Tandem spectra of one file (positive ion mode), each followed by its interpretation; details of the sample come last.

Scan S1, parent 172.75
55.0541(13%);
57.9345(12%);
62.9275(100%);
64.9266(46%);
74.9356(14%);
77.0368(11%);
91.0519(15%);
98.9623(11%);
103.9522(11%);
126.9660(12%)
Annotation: No confident match or formula. RT = 2004 s

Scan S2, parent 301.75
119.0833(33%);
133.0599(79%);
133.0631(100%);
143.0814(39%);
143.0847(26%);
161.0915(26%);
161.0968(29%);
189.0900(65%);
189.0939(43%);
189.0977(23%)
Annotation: No confident match or formula. RT = 1931 s

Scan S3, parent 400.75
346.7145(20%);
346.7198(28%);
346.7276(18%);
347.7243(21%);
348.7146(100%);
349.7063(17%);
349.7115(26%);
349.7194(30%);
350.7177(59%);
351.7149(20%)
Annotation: Likely inorganic or metal-containing ion. RT = 1947 s

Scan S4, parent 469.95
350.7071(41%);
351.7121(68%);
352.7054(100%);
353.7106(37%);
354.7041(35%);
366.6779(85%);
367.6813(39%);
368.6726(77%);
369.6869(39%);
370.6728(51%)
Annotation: Likely inorganic or metal-containing ion. RT = 1921 s

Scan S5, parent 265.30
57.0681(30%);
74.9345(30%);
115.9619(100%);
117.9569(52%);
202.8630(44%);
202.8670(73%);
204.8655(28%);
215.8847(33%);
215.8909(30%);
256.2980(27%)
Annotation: Unknown. RT = 1948 s

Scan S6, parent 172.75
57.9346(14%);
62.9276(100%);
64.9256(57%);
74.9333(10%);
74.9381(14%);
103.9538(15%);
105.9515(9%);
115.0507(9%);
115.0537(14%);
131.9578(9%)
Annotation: Likely inorganic or metal-containing ion. This scan alone may not settle the call. RT = 2040 s

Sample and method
Species named by the depositors: Water
Sample: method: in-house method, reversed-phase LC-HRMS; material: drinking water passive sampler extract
Tags: Network
